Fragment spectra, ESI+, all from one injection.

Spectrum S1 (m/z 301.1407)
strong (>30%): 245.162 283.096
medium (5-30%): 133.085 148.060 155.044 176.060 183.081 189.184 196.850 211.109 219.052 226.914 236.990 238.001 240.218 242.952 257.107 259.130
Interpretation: Tentative composition C16H22NaO4+. This scan alone may not settle the call. Eluted at 1977 s.

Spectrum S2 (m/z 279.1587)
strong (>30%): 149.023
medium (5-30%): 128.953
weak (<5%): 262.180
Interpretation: C16H23O4+; most likely C16H22O4 as [M+H]+. No structure assigned. Class: Benzene and substituted derivatives. Eluted at 2012 s.
Structure candidates for C16H22O4 [M+H]+, most likely first: Dibutyl phthalate, CCCCOC(=O)c1ccccc1C(=O)OCCCC 0.30; Diisobutyl phthalate, CC(C)COC(=O)c1ccccc1C(=O)OCC(C)C 0.11; MEHP, CCCCC(CC)COC(=O)c1ccccc1C(=O)O 0.07; Octyl hydrogen phthalate, CCCCCCCCOC(=O)c1ccccc1C(=O)O 0.05; something else 0.47
Assigned peaks: 149.023 C8H5O3+

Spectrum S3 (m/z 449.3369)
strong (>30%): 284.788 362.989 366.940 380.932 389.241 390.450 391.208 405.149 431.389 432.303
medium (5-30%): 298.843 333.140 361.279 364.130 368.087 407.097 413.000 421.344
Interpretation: Tentative composition C26H45N2O4+. This scan alone may not settle the call. Much of the strong signal is not assigned to this ion. Eluted at 1999 s.

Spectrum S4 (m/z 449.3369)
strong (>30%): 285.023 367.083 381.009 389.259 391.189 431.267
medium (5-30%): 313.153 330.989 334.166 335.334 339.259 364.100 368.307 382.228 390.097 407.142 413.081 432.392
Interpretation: Tentative composition C26H45N2O4+. This scan alone may not settle the call. Much of the strong signal is not assigned to this ion. Eluted at 1939 s.

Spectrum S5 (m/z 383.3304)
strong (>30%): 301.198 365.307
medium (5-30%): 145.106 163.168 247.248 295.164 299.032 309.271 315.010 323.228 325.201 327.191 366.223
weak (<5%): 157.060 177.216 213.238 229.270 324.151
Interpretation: Tentative composition C27H43O+. This scan alone may not settle the call. Much of the strong signal is not assigned to this ion. Eluted at 2016 s.

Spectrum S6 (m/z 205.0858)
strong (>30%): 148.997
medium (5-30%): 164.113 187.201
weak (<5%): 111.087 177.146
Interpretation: Tentative composition C12H13O3+. This scan alone may not settle the call. Much of the strong signal is not assigned to this ion. Eluted at 2029 s.

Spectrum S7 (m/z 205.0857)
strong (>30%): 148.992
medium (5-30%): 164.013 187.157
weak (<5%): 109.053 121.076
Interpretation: Composition C12H13O3+; not identified further. This scan alone may not settle the call. Much of the strong signal is not assigned to this ion. Eluted at 1937 s.

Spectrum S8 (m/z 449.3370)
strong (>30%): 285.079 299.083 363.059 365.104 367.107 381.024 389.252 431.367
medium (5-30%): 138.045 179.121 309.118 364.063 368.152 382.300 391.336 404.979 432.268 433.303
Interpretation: Tentative composition C26H45N2O4+. This scan alone may not settle the call. Much of the strong signal is not assigned to this ion. Eluted at 1979 s.

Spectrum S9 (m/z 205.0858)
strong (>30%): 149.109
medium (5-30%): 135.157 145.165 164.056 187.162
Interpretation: Tentative composition C12H13O3+. This scan alone may not settle the call. Much of the strong signal is not assigned to this ion. Eluted at 1897 s.

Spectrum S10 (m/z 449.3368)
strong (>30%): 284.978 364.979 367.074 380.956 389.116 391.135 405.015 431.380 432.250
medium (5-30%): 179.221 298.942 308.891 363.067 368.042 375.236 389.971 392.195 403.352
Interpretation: Tentative composition C26H45N2O4+. This scan alone may not settle the call. Much of the strong signal is not assigned to this ion. Eluted at 1908 s.

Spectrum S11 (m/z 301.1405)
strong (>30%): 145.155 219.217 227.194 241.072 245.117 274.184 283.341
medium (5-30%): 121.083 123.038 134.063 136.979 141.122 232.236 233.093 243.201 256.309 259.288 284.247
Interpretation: Tentative composition C16H22NaO4+. This scan alone may not settle the call. Eluted at 1947 s.

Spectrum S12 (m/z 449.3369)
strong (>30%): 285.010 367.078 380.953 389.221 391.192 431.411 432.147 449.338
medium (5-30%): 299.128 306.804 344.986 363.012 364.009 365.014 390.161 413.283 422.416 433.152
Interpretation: Tentative composition C26H45N2O4+. This scan alone may not settle the call. Much of the strong signal is not assigned to this ion. Eluted at 1959 s.

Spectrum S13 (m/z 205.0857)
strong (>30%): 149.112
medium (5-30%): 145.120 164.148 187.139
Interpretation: Tentative composition C12H13O3+. This scan alone may not settle the call. Much of the strong signal is not assigned to this ion. Eluted at 2008 s.

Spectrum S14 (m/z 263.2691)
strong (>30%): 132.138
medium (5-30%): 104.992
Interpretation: Tentative composition C14H35N2O2+. This scan alone may not settle the call. Eluted at 1924 s.
Assigned peaks: 132.138 C7H18NO+

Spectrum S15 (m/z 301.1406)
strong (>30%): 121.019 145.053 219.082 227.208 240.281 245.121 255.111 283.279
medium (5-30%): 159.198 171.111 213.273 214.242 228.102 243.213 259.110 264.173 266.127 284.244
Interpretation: Tentative composition C16H22NaO4+. This scan alone may not settle the call. Eluted at 2008 s.

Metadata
Organism or sample type: Homo sapiens
Instrument: LTQ Velos ETD
Study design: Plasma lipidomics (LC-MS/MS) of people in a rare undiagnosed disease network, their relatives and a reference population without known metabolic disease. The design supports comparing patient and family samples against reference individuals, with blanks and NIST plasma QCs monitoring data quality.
Material: blood plasma
Clinical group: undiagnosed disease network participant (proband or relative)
Method: LC-MS/MS lipidomics positive mode
Study: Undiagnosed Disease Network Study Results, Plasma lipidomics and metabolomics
